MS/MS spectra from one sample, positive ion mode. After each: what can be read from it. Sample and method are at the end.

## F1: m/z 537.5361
mz=281.295; int=151; ion=C18H37N2+
mz=282.280; int=999; ion=C18H36NO+
mz=283.284; int=189
mz=299.306; int=167; ion=C18H39N2O+
Result: [M+H]+ of C34H68N2O2; a weak lead is N-[2-(hexadecanoylamino)ethyl]hexadecanamide, CCCCCCCCCCCCCCCC(=O)NCCNC(=O)CCCCCCCCCCCCCCC or something close to it. Likely class: Fatty Acyls. Estimated probability 0.68. Elutes at 11.8 min.
Candidates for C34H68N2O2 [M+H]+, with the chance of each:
- N-[2-(hexadecanoylamino)ethyl]hexadecanamide, CCCCCCCCCCCCCCCC(=O)NCCNC(=O)CCCCCCCCCCCCCCC (0.68)
- something else (0.32)

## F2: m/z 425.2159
mz=99.043; int=134; ion=C3H8NaO2+
mz=109.064; int=124
mz=109.103; int=279; ion=C8H13+
mz=123.042; int=327
mz=123.081; int=544
mz=124.087; int=999
mz=135.118; int=131; ion=C10H15+
mz=137.059; int=136
mz=137.095; int=298; ion=C7H14NaO+
mz=139.074; int=233
mz=165.093; int=146; ion=C10H13O2+
mz=177.090; int=137; ion=C9H14NaO2+
mz=181.084; int=325
mz=183.064; int=169
mz=235.131; int=185; ion=C12H20NaO3+
mz=237.110; int=294
mz=295.155; int=195; ion=C16H23O5+
mz=425.215; int=265; ion=C20H34NaO8+ precursor
Result: Likely formula C20H34O8 ([M+Na]+, ion C20H34NaO8+). A better scan would help confirm this. Estimated probability 0.74. Elutes at 11.8 min.

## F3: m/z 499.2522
mz=97.065; int=229; ion=C6H9O+
mz=99.045; int=165; ion=C5H7O2+
mz=123.041; int=346
mz=123.081; int=617
mz=124.087; int=999
mz=125.062; int=193
mz=125.093; int=201
mz=137.097; int=175; ion=C9H13O+
mz=139.075; int=176; ion=C8H11O2+
mz=169.086; int=283; ion=C9H13O3+
mz=179.105; int=231; ion=C9H16NaO2+
mz=181.083; int=232
mz=195.101; int=222
mz=197.079; int=181
mz=209.080; int=196
mz=223.095; int=193; ion=C10H16NaO4+
mz=253.105; int=169; ion=C11H18NaO5+
mz=255.121; int=214
Result: Best ion formula, uncertain: C23H40NaO10+. Estimated probability 0.56. Elutes at 11.9 min.

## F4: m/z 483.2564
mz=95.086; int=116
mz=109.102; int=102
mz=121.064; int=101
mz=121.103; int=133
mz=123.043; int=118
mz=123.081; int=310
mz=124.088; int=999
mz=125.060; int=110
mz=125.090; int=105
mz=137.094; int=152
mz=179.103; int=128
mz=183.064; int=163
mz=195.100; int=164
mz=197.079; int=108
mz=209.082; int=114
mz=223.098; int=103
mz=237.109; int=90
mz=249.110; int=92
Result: Low-mass fragments fit 109.102 C8H13+, 95.086 C7H11+. Ranked ion formulas (unconfirmed): C23H40NaO9+, score 0.13. Elutes at 11.9 min.

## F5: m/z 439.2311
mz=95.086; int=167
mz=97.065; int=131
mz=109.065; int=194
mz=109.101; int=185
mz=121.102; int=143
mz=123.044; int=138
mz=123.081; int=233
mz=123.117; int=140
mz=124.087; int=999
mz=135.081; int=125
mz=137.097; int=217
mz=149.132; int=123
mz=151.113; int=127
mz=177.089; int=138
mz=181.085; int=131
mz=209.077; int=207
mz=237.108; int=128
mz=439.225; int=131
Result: Low-mass fragments fit 137.097 C9H13O+, 123.117 C9H15+, 121.102 C9H13+, 95.086 C7H11+. Ranked ion formulas (unconfirmed): C21H36NaO8+, score 0.14. Elutes at 11.9 min.

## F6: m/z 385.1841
mz=121.063; int=213; ion=C6H10NaO+
mz=123.041; int=469
mz=123.082; int=148
mz=125.022; int=162; ion=C4H6NaO3+
mz=137.059; int=216
mz=138.064; int=139
mz=165.054; int=95; ion=C9H9O3+
mz=179.068; int=138; ion=C8H12NaO3+
mz=181.084; int=259
mz=183.063; int=485; ion=C7H12NaO4+
mz=195.099; int=129
mz=197.081; int=98
mz=209.080; int=113
mz=223.095; int=132; ion=C10H16NaO4+
mz=225.074; int=108; ion=C9H14NaO5+
mz=237.111; int=182
mz=255.120; int=999
mz=256.123; int=101
Result: Best ion formula, uncertain: C17H30NaO8+. Estimated probability 0.60. Elutes at 12.2 min.

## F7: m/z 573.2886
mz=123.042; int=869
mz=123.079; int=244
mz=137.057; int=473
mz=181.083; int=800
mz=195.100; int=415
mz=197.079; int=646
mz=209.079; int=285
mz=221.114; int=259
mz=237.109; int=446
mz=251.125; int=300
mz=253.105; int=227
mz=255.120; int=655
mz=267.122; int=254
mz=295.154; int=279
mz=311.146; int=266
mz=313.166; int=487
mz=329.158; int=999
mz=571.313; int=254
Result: Ranked ion formulas (unconfirmed): C26H46NaO12+, score 0.12. Elutes at 12.3 min.

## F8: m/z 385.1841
mz=121.064; int=225; ion=C8H9O+
mz=123.042; int=600
mz=123.083; int=88
mz=124.090; int=130
mz=137.059; int=333
mz=138.066; int=230
mz=179.069; int=133; ion=C8H12NaO3+
mz=179.103; int=143
mz=181.084; int=350
mz=183.062; int=515; ion=C7H12NaO4+
mz=184.064; int=87
mz=195.101; int=168
mz=197.080; int=230
mz=237.111; int=286
mz=251.126; int=87; ion=C12H20NaO4+
mz=253.104; int=194; ion=C11H18NaO5+
mz=255.122; int=999
mz=383.201; int=203
Result: Best ion formula, uncertain: C17H30NaO8+. Estimated probability 0.60. Elutes at 12.3 min.

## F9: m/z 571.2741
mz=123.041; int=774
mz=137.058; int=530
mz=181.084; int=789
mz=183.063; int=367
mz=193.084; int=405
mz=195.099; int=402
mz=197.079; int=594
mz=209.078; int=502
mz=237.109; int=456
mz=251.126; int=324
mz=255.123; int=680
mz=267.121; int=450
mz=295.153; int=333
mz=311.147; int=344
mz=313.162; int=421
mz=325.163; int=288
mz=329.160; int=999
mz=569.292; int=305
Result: Ranked ion formulas (unconfirmed): C26H44NaO12+, score 0.08. Elutes at 12.3 min.

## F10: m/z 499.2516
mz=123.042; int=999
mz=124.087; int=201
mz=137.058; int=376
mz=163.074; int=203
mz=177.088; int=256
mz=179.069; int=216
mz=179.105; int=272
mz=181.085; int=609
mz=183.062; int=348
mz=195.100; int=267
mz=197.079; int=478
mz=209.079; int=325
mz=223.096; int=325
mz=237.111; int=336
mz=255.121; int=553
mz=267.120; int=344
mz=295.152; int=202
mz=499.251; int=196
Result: Ranked ion formulas (unconfirmed): C23H40NaO10+, score 0.15. Elutes at 12.4 min.

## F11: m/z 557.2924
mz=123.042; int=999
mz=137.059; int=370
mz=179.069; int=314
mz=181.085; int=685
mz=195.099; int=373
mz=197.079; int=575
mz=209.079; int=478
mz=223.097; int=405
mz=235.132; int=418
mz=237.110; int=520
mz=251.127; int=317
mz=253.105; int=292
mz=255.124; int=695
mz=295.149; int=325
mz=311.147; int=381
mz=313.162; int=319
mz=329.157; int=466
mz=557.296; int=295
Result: Ranked ion formulas (unconfirmed): C26H46NaO11+, score 0.12. Elutes at 12.5 min.

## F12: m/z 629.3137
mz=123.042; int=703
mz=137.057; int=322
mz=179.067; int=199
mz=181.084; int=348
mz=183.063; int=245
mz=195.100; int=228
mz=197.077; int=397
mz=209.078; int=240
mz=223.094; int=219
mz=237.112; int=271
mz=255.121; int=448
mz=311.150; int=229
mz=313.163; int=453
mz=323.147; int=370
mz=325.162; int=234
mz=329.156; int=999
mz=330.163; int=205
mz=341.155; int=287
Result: Ranked ion formulas (unconfirmed): C29H50NaO13+, score 0.13. Elutes at 12.5 min.

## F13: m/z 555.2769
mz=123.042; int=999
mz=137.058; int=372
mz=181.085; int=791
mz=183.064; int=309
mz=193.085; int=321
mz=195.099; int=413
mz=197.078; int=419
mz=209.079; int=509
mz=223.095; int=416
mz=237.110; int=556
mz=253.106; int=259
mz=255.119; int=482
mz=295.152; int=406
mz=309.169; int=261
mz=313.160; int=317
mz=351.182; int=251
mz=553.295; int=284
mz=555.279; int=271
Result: Ranked ion formulas (unconfirmed): C26H44NaO11+, score 0.13. Elutes at 12.5 min.

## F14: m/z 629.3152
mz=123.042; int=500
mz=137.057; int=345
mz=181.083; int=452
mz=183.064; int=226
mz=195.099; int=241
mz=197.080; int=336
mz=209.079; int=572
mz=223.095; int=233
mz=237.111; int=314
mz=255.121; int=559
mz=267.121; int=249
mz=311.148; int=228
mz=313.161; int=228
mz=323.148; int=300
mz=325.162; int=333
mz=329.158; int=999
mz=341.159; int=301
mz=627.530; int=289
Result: Ranked ion formulas (unconfirmed): C29H50NaO13+, score 0.12. Elutes at 12.6 min.

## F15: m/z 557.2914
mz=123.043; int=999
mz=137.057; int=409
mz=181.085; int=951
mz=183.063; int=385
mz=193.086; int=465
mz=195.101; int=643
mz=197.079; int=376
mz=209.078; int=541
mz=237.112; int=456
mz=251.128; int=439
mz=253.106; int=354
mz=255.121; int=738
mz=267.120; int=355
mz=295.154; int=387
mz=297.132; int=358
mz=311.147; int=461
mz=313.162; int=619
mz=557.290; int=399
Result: Ranked ion formulas (unconfirmed): C26H46NaO11+, score 0.11. Elutes at 12.6 min.

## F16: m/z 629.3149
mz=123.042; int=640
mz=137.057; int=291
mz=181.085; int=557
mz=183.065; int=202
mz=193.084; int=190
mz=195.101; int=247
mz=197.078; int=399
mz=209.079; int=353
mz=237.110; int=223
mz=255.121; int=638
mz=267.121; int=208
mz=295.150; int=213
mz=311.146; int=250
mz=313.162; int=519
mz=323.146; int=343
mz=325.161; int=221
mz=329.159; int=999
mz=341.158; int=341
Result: Ranked ion formulas (unconfirmed): C29H50NaO13+, score 0.12. Elutes at 12.6 min.

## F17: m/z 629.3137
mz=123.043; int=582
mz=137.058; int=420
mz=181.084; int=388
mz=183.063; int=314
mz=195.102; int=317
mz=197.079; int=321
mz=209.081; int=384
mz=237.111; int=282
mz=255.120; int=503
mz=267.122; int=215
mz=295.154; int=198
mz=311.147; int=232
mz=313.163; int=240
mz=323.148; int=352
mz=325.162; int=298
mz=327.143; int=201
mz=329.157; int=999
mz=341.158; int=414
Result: Ranked ion formulas (unconfirmed): C29H50NaO13+, score 0.11. Elutes at 12.6 min.

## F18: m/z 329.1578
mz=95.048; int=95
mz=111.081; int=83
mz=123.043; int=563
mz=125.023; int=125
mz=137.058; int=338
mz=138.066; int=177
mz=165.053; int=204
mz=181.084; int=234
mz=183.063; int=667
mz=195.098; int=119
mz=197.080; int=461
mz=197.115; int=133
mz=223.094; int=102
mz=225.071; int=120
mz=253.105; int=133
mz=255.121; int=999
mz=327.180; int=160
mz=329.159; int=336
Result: Neutral losses: C5H8O4 to 197.115. Ranked ion formulas (unconfirmed): C14H26NaO7+, score 0.12. Elutes at 12.7 min.

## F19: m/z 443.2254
mz=123.043; int=999
mz=177.089; int=230; ion=C9H14NaO2+
mz=179.106; int=192; ion=C11H15O2+
mz=181.084; int=632
mz=183.063; int=336; ion=C7H12NaO4+
mz=195.101; int=359
mz=197.078; int=355
mz=209.077; int=303
mz=221.113; int=179
mz=223.095; int=382; ion=C10H16NaO4+
mz=235.132; int=278
mz=237.111; int=442
mz=237.146; int=325; ion=C12H22NaO3+
mz=251.126; int=326; ion=C12H20NaO4+
mz=255.122; int=764
mz=295.155; int=239
mz=311.148; int=179; ion=C14H24NaO6+
mz=313.162; int=245; ion=C14H26NaO6+
Result: Best ion formula, uncertain: C20H36NaO9+. This ion alone may not settle the call. Estimated probability 0.76. Elutes at 12.7 min.

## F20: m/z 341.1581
mz=97.067; int=87
mz=121.062; int=180; ion=C6H10NaO+
mz=123.042; int=342
mz=149.058; int=95; ion=C7H10NaO2+
mz=165.051; int=130
mz=179.104; int=176; ion=C9H16NaO2+
mz=181.084; int=256
mz=183.064; int=510
mz=191.068; int=101; ion=C9H12NaO3+
mz=193.082; int=81
mz=209.079; int=999
mz=210.081; int=112
mz=211.096; int=141
mz=223.096; int=126
mz=235.132; int=98
mz=255.119; int=247
mz=339.142; int=133
mz=341.156; int=300; ion=C15H26NaO7+ precursor
Result: Best ion formula, uncertain: C15H26NaO7+. This ion alone may not settle the call. Estimated probability 0.78. Elutes at 12.7 min.

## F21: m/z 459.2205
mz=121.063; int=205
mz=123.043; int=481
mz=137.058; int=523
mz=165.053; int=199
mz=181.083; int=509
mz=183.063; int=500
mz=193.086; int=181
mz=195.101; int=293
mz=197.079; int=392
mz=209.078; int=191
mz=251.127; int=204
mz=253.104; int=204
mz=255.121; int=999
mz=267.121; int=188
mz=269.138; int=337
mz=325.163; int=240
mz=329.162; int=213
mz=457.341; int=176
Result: Ranked ion formulas (unconfirmed): C20H36NaO10+, score 0.13. Elutes at 12.7 min.

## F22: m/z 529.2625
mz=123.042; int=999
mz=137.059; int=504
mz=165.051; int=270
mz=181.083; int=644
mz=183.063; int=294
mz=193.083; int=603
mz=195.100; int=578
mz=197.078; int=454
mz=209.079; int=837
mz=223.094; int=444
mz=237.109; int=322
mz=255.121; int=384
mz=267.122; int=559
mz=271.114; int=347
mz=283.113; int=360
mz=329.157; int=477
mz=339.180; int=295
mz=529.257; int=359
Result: Ranked ion formulas (unconfirmed): C24H42NaO11+, score 0.09. Elutes at 12.7 min.

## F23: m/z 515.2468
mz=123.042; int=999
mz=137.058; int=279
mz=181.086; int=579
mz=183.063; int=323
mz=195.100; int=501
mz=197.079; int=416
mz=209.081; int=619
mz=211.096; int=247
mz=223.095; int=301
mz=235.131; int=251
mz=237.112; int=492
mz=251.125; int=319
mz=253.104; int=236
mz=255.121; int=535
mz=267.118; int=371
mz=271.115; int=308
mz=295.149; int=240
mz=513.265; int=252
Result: Best ion formula, uncertain: C21H35N6O9+. This spectrum alone may not be enough to confirm it. Estimated probability 0.68. Elutes at 12.7 min.

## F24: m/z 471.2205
mz=121.063; int=198; ion=C6H10NaO+
mz=123.042; int=875
mz=137.058; int=267
mz=165.088; int=185; ion=C8H14NaO2+
mz=179.067; int=214; ion=C8H12NaO3+
mz=181.084; int=715
mz=183.063; int=265; ion=C7H12NaO4+
mz=193.084; int=264; ion=C9H14NaO3+
mz=195.101; int=236
mz=197.079; int=363
mz=207.101; int=195
mz=209.079; int=999
mz=223.095; int=519; ion=C10H16NaO4+
mz=237.151; int=175; ion=C14H21O3+
mz=255.120; int=316
mz=267.121; int=481
mz=325.163; int=267; ion=C15H26NaO6+
mz=471.228; int=217
Result: Best ion formula, uncertain: C21H36NaO10+. This ion alone may not settle the call. Estimated probability 0.66. Elutes at 12.8 min.

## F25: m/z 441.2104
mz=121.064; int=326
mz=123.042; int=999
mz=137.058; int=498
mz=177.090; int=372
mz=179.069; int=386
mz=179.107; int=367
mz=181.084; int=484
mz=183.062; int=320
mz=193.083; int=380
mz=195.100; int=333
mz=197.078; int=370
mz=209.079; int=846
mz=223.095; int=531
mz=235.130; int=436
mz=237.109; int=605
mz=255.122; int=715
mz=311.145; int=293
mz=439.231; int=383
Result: Ranked ion formulas (unconfirmed): C20H34NaO9+, score 0.13. Elutes at 12.8 min.

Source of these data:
Study organism: Homo sapiens
Instrument: maXis
Preparation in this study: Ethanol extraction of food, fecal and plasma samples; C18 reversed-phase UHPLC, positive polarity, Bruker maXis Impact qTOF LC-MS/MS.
Extract: ethanol
Method: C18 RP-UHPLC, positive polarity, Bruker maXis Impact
Title: CIAO C18-LC-MS/MS Positive Polarity
Keywords: fecal, plasma, food
Accession: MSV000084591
